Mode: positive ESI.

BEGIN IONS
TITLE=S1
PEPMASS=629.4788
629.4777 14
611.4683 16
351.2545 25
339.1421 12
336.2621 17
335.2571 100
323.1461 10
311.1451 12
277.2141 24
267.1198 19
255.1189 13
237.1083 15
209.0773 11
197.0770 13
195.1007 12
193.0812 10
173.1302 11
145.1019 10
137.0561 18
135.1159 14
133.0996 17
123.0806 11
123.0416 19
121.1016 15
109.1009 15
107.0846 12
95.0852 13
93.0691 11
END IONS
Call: Ion formula probably C39H65O6+. Confidence 0.57. RT 555 s.
Assigned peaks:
- 93.0691 C7H9+
- 95.0852 C7H11+
- 107.0846 C8H11+
- 109.1009 C8H13+
- 121.1016 C9H13+
- 123.0806 C8H11O+
- 133.0996 C10H13+
- 135.1159 C10H15+
- 145.1019 C11H13+
- 173.1302 C13H17+
- 195.1007 C11H15O3+
- 267.1198 C14H19O5+
- 277.2141 C18H29O2+
- 311.1451 C16H23O6+
- 323.1461 C17H23O6+
- 335.2571 C21H35O3+
- 351.2545 C21H35O4+
- 611.4683 C39H63O5+ (loss of H2O)
- 629.4777 C39H65O6+ (precursor)

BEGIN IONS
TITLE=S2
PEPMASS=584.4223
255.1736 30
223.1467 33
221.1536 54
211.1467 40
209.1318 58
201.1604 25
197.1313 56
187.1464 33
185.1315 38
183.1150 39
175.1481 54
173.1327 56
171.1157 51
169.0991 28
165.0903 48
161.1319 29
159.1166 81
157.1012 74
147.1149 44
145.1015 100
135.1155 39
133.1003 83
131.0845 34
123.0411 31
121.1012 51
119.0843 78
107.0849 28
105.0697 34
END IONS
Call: By mass alone: 161.1319 C12H17+, 159.1166 C12H15+, 157.1012 C12H13+, 145.1015 C11H13+, 121.1012 C9H13+, 105.0697 C8H9+. RT 526 s.

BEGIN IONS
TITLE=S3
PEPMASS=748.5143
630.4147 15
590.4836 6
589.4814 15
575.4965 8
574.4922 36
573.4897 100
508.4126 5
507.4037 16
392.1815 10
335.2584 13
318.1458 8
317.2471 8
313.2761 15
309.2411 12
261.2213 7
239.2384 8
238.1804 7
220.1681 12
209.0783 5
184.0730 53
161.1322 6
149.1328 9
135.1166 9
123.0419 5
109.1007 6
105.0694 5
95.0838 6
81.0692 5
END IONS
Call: Ion C39H75NO10P+, likely [M+H]+ of C39H74NO10P; structure open. Class: Glycerophospholipids. Confidence 0.76. RT 565 s.
Assigned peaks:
- 81.0692 C6H9+
- 95.0838 C7H11+
- 105.0694 C8H9+
- 109.1007 C8H13+
- 135.1166 C10H15+
- 149.1328 C11H17+
- 161.1322 C12H17+
- 184.0730 C5H15NO4P+
- 209.0783 C11H13O4+
- 220.1681 C14H22NO+
- 238.1804 C14H24NO2+
- 239.2384 C16H31O+
- 261.2213 C18H29O+
- 309.2411 C19H33O3+
- 317.2471 C21H33O2+
- 335.2584 C21H35O3+
- 507.4037 C31H55O5+
- 508.4126 C27H59NO5P+
- 573.4897 C37H65O4+ (loss of C2H10NO6P)
- 589.4814 C37H65O5+ (loss of C2H10NO5P)

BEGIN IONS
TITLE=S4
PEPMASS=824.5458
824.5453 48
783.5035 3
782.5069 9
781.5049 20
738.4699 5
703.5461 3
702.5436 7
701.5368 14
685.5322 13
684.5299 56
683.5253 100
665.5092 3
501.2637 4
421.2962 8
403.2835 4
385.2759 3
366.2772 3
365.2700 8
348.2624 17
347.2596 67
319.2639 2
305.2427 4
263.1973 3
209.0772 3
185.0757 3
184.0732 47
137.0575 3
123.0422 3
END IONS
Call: Ion formula probably C45H79NO10P+. Confidence 0.53. RT 546 s.
Assigned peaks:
- 683.5253 C43H71O6+ (loss of C2H8NO4P)
- 684.5299 C39H75NO6P+ (loss of C6H4O4)
- 701.5368 C43H73O7+ (loss of C2H6NO3P)
- 738.4699 C40H69NO9P+ (loss of C5H10O)
- 781.5049 C43H74O10P+ (loss of C2H5N)
- 824.5453 C45H79NO10P+ (precursor)

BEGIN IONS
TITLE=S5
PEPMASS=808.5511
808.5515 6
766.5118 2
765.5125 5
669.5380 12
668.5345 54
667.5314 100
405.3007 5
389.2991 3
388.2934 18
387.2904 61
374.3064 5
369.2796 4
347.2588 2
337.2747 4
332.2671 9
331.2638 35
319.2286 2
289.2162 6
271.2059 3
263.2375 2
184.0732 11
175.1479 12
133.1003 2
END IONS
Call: Ion formula probably C45H79NO9P+. Confidence 0.83. RT 575 s.
Assigned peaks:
- 175.1479 C13H19+
- 289.2162 C19H29O2+
- 331.2638 C22H35O2+
- 369.2796 C25H37O2+
- 374.3064 C24H40NO2+
- 405.3007 C25H41O4+
- 667.5314 C43H71O5+ (loss of C2H8NO4P)
- 668.5345 C39H75NO5P+ (loss of C6H4O4)
- 808.5515 C45H79NO9P+ (precursor)

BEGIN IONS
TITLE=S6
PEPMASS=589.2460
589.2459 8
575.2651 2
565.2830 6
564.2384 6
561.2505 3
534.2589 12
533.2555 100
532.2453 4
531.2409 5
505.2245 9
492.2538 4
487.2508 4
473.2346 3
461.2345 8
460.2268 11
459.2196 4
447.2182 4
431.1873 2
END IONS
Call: Tentative formulas, best first: C27H41O14+ 0.19; C22H41N2O16+ 0.10. RT 521 s.

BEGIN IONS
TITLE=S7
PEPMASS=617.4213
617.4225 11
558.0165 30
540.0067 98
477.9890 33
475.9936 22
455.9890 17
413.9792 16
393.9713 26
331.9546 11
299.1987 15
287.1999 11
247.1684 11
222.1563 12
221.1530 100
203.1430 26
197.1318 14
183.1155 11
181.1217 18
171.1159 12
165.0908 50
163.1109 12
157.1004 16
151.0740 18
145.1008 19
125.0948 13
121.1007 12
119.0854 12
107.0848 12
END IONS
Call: Ion C40H57O5+, likely [M+H]+ of C40H56O5; structure open. Confidence 0.77. RT 514 s.
Assigned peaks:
- 107.0848 C8H11+
- 119.0854 C9H11+
- 121.1007 C9H13+
- 125.0948 C8H13O+
- 145.1008 C11H13+
- 151.0740 C9H11O2+
- 157.1004 C12H13+
- 163.1109 C11H15O+
- 165.0908 C10H13O2+
- 171.1159 C13H15+
- 181.1217 C11H17O2+
- 183.1155 C14H15+
- 197.1318 C15H17+
- 203.1430 C14H19O+
- 221.1530 C14H21O2+
- 247.1684 C16H23O2+
- 287.1999 C19H27O2+
- 299.1987 C20H27O2+
- 617.4225 C40H57O5+ (precursor)

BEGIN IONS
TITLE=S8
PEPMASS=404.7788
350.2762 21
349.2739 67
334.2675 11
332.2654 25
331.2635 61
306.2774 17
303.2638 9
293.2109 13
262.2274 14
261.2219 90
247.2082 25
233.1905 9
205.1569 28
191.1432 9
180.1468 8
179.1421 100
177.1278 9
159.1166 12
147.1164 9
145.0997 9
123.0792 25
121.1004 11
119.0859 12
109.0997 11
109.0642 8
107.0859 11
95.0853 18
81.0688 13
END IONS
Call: By mass alone: 159.1166 C12H15+, 147.1164 C11H15+, 119.0859 C9H11+, 107.0859 C8H11+, 95.0853 C7H11+. RT 575 s.

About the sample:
Source given for the study: food metagenome
MS platform: maXis
Extract: ethanol
Method: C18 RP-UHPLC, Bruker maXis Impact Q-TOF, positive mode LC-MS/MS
Material: food and beverage
Dataset: Global Foodomics dataset 3500
Repository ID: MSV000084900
